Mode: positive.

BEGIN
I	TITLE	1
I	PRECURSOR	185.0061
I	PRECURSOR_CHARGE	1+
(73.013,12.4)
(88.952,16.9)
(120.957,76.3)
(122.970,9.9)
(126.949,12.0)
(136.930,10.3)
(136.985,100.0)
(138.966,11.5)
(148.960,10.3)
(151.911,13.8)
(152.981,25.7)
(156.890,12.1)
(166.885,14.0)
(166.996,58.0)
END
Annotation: Likely inorganic or metal-containing ion. This scan alone may not settle the call. Elutes at 1157 s.

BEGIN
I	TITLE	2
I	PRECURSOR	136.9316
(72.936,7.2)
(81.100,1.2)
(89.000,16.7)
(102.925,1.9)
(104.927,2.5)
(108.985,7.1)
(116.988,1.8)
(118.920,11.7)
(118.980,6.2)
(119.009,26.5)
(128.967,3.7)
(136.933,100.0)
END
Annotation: Likely inorganic or metal-containing ion. This scan alone may not settle the call. Elutes at 1158 s.

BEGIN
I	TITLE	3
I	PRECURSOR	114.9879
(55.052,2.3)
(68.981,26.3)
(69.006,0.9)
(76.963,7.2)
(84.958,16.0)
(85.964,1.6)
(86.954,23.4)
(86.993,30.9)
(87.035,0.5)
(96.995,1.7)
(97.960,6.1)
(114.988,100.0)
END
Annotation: Neutral losses: NH3 to 97.960, CO to 86.993, CH2O2 to 68.981. Formula: undetermined. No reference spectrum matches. Elutes at 1149 s.

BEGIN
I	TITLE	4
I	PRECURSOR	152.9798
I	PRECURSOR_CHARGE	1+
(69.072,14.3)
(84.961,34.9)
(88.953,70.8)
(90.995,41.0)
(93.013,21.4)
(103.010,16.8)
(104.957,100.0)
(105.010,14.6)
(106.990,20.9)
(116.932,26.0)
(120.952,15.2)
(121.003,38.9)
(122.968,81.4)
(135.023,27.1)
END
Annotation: Likely inorganic or metal-containing ion. This scan alone may not settle the call. Elutes at 1152 s.

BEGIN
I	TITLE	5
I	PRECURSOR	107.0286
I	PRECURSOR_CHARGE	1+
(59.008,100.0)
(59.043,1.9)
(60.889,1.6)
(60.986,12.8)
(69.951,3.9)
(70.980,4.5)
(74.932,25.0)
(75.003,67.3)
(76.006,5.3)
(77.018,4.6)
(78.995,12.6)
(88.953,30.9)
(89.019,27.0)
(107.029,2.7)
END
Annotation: Neutral losses: CH4O to 75.003, C2H6O to 60.986. Formula: undetermined. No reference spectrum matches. Elutes at 1148 s.

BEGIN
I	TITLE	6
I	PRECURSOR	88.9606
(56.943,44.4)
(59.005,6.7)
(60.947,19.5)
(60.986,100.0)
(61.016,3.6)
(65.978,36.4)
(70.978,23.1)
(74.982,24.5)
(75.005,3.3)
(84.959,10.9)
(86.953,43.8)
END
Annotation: Likely inorganic or metal-containing ion. Elutes at 1155 s.

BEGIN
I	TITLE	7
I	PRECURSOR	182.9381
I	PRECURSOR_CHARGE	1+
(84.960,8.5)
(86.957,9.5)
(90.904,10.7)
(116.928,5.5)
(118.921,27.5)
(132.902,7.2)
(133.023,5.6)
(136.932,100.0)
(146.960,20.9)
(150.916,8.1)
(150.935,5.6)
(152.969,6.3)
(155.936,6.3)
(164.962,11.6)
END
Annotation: Likely inorganic or metal-containing ion. Elutes at 1155 s.

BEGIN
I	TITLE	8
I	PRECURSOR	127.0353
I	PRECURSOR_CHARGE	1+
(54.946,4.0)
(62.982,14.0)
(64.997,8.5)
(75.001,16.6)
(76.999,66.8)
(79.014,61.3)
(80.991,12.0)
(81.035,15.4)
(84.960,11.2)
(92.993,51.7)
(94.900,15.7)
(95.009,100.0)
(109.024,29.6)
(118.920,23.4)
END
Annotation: Likely magnesium adduct ion: MgC3H7N2O2+. Elutes at 1148 s.

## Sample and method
Sample origin: Mus musculus
Mass spectrometer: 6545 Q-TOF LC/MS
Study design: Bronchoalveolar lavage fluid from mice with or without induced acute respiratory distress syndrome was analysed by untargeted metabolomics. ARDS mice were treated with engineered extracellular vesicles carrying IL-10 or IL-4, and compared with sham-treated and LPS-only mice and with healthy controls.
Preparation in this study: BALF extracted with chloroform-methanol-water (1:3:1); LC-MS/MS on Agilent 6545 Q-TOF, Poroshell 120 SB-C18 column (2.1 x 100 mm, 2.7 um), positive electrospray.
Extract: chloroform-methanol-water (1:3:1)
Treatment: LPS, no vesicle treatment
Latitude and longitude as deposited: 40.00 N, 83.02 W
Material: bronchoalveolar lavage fluid
Health: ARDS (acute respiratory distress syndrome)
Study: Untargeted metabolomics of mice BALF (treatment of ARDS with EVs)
Keywords: BALF, Mouse, ARDS, Lung inflammation, Extracellular vesicles
